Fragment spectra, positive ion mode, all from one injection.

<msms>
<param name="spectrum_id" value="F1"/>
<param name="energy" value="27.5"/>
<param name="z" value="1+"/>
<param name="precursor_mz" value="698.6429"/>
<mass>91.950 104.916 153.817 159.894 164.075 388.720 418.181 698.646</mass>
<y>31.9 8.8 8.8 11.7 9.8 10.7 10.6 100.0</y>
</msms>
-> Reads as inorganic or metal-containing ion. (p = 0.65). RT = 17.7 min

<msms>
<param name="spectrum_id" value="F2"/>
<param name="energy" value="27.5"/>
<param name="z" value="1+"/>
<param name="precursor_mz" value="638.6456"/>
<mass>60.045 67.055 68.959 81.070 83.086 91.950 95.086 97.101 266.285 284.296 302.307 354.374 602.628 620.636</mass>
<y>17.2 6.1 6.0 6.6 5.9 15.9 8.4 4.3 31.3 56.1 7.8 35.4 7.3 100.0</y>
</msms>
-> Likely the lipid Cer 41:0;O2 (C41H83NO3, [M+H]+). (p = 0.80). RT = 17.8 min.
Annotated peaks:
620.636 C41H82NO2+ loss of H2O
602.628 C41H80NO+ loss of 2 H2O
354.374 C23H48NO+
302.307 C18H40NO2+
284.296 C18H38NO+
266.285 C18H36N+
97.101 C7H13+
95.086 C7H11+
83.086 C6H11+
81.070 C6H9+
67.055 C5H7+
60.045 C2H6NO+

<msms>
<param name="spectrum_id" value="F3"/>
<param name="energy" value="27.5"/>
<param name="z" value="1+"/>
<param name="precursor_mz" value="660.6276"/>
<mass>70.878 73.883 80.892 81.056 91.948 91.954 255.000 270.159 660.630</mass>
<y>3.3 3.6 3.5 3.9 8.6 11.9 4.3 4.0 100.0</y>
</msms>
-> The ion is C41H83NNaO3+. Another ion of the same compound would help confirm this. RT = 17.9 min

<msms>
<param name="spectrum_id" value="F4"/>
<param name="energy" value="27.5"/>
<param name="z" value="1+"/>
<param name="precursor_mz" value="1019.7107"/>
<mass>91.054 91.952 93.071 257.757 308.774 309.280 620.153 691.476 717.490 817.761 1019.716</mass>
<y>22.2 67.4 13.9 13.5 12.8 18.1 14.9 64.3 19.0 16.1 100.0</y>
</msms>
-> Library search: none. No confident formula. By mass alone: 93.071 C7H9+, 91.054 C7H7+. Commonly read as 91.054 (benzyl or tropylium), though other structures fit. RT = 17.9 min

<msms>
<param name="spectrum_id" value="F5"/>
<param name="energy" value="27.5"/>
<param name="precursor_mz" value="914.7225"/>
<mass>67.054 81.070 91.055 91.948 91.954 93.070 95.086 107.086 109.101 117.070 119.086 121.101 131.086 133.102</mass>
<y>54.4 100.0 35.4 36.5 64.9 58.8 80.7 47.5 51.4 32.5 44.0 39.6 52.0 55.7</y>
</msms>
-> Ion formula probably C59H96NO6+. RT = 18.0 min.
Annotated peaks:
133.102 C10H13+
131.086 C10H11+
121.101 C9H13+
119.086 C9H11+
117.070 C9H9+
109.101 C8H13+
107.086 C8H11+
95.086 C7H11+
93.070 C7H9+
91.055 C7H7+
81.070 C6H9+
67.054 C5H7+

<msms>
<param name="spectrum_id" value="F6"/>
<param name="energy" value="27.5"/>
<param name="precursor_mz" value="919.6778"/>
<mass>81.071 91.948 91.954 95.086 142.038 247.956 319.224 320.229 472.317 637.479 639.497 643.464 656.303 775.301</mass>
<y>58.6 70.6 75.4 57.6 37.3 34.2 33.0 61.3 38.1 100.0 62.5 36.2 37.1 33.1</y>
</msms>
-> Ion formula probably C59H92NaO6+. Another ion of the same compound would help confirm this. The spectrum may be mixed. RT = 18.0 min

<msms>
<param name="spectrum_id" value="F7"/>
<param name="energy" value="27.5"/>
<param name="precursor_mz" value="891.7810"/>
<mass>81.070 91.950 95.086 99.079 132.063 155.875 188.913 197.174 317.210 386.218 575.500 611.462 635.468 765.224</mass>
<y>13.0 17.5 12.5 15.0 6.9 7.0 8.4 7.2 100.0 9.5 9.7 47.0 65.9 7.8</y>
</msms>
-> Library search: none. No confident formula. By mass alone: 95.086 C7H11+, 81.070 C6H9+. The spectrum may be mixed. RT = 18.0 min

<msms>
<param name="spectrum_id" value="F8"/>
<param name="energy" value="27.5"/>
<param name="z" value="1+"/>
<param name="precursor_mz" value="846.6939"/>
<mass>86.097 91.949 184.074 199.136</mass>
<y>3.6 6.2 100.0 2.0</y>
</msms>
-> Ion C48H97NO8P+, likely [M+H]+ of C48H96NO8P; structure open. (p = 0.88). RT = 18.0 min.
Annotated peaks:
184.074 C5H15NO4P+

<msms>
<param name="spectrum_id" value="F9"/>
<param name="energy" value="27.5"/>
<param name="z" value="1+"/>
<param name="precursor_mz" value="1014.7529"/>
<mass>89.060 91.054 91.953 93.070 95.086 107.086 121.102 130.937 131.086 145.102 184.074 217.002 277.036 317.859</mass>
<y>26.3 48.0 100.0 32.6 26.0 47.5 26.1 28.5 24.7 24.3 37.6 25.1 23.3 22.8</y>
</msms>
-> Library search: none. No confident formula. By mass alone: 145.102 C11H13+, 131.086 C10H11+, 121.102 C9H13+, 107.086 C8H11+, 95.086 C7H11+, 93.070 C7H9+, 91.054 C7H7+, 89.060 C4H9O2+. Commonly read as 91.054 (benzyl or tropylium), 89.060 (polyethylene glycol unit), though other structures fit. RT = 18.1 min

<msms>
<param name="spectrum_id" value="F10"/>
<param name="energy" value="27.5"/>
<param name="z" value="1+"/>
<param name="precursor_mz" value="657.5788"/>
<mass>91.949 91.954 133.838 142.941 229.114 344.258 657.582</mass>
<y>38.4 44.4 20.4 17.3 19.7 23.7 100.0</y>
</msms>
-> Reads as inorganic or metal-containing ion. (p = 0.65). RT = 18.1 min

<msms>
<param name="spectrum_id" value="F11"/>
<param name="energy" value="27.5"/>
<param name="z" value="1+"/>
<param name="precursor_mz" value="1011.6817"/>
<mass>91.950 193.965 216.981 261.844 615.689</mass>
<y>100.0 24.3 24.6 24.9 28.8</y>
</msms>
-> The ion is C65H96KO6+. Another ion of the same compound would help confirm this. Some main peaks are unassigned, so the spectrum may be mixed. RT = 18.3 min

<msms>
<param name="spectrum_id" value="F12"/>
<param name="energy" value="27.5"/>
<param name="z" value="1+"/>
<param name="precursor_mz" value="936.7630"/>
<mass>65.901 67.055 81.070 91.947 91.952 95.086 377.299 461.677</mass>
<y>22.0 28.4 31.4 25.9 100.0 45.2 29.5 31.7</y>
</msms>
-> The ion is C57H103NNaO7+. Another ion of the same compound would help confirm this. Some main peaks are unassigned, so the spectrum may be mixed. RT = 18.3 min

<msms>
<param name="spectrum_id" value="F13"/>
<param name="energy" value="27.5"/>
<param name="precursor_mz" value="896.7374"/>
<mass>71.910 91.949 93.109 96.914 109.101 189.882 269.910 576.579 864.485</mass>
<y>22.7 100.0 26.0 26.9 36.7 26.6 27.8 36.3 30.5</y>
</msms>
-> Ion formula probably C55H100NaO7+. What was isolated is the M+1 isotope of that ion. The spectrum may be mixed. RT = 18.6 min

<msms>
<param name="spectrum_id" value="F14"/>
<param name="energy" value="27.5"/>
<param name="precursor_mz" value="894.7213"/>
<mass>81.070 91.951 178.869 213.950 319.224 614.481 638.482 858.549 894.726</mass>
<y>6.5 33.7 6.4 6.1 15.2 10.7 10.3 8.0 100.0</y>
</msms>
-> Ion formula probably C55H98NaO7+. What was isolated is the M+1 isotope of that ion. RT = 18.6 min

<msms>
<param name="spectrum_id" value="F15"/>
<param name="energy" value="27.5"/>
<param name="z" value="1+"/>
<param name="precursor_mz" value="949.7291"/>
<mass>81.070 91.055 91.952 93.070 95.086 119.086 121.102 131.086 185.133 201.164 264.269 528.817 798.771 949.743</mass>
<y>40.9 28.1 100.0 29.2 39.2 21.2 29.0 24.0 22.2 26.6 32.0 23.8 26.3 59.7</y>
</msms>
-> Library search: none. No confident formula. By mass alone: 131.086 C10H11+, 121.102 C9H13+, 119.086 C9H11+, 95.086 C7H11+, 93.070 C7H9+, 91.055 C7H7+, 81.070 C6H9+. Commonly read as 91.055 (benzyl or tropylium), though other structures fit. RT = 18.6 min

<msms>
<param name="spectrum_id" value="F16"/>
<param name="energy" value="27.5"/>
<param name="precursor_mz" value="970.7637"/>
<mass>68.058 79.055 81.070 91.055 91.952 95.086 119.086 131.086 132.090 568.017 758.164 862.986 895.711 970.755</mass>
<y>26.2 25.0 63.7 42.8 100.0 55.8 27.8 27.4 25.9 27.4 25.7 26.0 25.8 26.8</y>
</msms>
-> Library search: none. No confident formula. By mass alone: 131.086 C10H11+, 119.086 C9H11+, 95.086 C7H11+, 91.055 C7H7+, 81.070 C6H9+, 79.055 C6H7+. Commonly read as 91.055 (benzyl or tropylium), though other structures fit. RT = 18.6 min

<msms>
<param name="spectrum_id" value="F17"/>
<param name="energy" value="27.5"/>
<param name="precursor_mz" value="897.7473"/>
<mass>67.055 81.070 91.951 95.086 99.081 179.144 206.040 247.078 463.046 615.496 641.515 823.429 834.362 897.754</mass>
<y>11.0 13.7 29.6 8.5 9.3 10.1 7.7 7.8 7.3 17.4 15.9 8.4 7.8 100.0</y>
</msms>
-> The ion is C55H102NaO7+. A better scan would help confirm this. (p = 0.90). RT = 18.6 min.
Annotated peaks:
897.754 precursor
641.515 C39H70NaO5+
179.144 C12H19O+
99.081 C6H11O+
95.086 C7H11+
81.070 C6H9+
67.055 C5H7+

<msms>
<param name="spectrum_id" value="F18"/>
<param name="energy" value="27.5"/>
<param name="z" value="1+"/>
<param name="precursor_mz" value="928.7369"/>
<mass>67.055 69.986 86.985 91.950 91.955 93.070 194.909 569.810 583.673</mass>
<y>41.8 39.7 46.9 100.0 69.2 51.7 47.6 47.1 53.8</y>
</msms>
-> Ion formula probably C60H98NO6+. Some main peaks are unassigned, so the spectrum may be mixed. RT = 18.6 min

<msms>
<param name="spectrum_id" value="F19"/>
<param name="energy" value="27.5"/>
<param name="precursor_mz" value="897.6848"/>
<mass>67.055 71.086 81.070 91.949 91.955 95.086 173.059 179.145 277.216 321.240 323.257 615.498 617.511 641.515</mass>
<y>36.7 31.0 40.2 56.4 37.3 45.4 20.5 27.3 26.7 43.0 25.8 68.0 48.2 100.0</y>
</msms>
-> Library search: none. No confident formula. By mass alone: 95.086 C7H11+, 81.070 C6H9+, 71.086 C5H11+, 67.055 C5H7+. The spectrum may be mixed. RT = 18.7 min

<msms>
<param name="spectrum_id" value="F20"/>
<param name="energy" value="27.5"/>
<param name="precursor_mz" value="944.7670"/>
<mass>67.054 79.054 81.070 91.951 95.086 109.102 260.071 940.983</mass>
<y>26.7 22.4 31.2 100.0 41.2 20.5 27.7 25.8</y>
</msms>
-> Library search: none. No confident formula. By mass alone: 109.102 C8H13+, 95.086 C7H11+, 81.070 C6H9+, 79.054 C6H7+, 67.054 C5H7+. RT = 18.7 min

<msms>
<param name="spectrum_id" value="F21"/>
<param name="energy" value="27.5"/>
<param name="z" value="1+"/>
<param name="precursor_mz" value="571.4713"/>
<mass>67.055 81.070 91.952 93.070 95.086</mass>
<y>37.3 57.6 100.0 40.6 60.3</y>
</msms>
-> The ion is C35H64NaO4+. Another ion of the same compound would help confirm this. (p = 0.97). RT = 18.7 min.
Annotated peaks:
95.086 C7H11+
93.070 C7H9+
81.070 C6H9+
67.055 C5H7+

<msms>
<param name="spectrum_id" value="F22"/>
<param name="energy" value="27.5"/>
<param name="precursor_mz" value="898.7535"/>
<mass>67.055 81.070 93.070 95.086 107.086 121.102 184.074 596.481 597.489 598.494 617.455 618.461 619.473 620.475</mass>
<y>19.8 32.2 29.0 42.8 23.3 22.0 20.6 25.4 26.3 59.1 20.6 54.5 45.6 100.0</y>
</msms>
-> Ion formula probably C55H102NaO7+. What was isolated is the M+1 isotope of that ion. (p = 0.87) The spectrum may be mixed. RT = 18.7 min

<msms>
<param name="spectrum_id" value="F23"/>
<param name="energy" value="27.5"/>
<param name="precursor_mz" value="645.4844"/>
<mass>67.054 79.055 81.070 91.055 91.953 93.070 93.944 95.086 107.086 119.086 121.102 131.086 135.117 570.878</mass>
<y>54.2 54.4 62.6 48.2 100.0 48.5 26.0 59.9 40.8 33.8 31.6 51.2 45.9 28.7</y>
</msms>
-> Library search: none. No confident formula. By mass alone: 135.117 C10H15+, 131.086 C10H11+, 121.102 C9H13+, 119.086 C9H11+, 107.086 C8H11+, 95.086 C7H11+, 93.070 C7H9+, 91.055 C7H7+, 81.070 C6H9+, 79.055 C6H7+, 67.054 C5H7+. Commonly read as 91.055 (benzyl or tropylium), though other structures fit. RT = 18.8 min

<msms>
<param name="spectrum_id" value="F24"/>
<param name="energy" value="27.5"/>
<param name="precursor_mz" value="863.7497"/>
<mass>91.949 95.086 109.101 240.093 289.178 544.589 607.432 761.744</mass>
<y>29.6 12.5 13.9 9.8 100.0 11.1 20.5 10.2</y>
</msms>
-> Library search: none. No confident formula. By mass alone: 109.101 C8H13+, 95.086 C7H11+. The spectrum may be mixed. RT = 18.8 min

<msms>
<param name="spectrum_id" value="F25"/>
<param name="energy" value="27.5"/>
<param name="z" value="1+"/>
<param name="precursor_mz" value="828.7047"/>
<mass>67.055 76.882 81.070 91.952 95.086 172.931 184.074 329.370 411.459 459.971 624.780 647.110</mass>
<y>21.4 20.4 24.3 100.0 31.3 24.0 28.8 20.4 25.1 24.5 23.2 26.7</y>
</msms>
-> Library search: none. No confident formula. By mass alone: 95.086 C7H11+, 81.070 C6H9+, 67.055 C5H7+. RT = 18.8 min

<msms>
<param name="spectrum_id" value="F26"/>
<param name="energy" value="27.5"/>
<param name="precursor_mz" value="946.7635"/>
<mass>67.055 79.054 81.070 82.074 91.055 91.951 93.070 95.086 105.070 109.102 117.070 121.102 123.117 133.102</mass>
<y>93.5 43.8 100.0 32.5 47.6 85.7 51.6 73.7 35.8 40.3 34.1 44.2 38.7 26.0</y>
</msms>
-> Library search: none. No confident formula. By mass alone: 133.102 C10H13+, 123.117 C9H15+, 121.102 C9H13+, 117.070 C9H9+, 109.102 C8H13+, 105.070 C8H9+, 95.086 C7H11+, 93.070 C7H9+, 91.055 C7H7+, 81.070 C6H9+, 79.054 C6H7+, 67.055 C5H7+. Commonly read as 91.055 (benzyl or tropylium), though other structures fit. RT = 18.9 min

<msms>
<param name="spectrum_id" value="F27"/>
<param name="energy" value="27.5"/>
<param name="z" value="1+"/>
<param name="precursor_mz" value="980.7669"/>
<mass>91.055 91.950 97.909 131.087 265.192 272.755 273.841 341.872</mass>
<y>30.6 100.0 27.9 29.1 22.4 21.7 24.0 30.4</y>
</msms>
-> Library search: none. No confident formula. By mass alone: 131.087 C10H11+, 91.055 C7H7+. Commonly read as 91.055 (benzyl or tropylium), though other structures fit. RT = 18.9 min

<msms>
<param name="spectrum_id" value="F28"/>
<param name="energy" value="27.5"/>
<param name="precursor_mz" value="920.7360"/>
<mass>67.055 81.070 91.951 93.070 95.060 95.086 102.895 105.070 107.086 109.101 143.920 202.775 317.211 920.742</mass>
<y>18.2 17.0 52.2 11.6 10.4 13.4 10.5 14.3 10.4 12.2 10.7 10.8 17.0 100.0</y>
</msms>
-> Ion formula probably C57H100NaO7+. What was isolated is the M+1 isotope of that ion. (p = 0.73). RT = 18.9 min

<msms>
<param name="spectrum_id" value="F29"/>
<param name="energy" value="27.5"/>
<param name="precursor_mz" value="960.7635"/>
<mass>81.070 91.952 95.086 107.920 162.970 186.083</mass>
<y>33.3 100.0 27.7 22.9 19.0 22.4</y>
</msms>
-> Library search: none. No confident formula. By mass alone: 95.086 C7H11+, 81.070 C6H9+. RT = 19.0 min

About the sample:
Source: Mus musculus
Instrument: Thermo Q Exactive Orbitrap
Medium: control diet
Material: blood plasma
Treatment: vehicle
This injection: sample source: Plasma; chromatography: Reversed phase; Thermo Acclaim C30 (150 x 2.1mm,3um)
Study: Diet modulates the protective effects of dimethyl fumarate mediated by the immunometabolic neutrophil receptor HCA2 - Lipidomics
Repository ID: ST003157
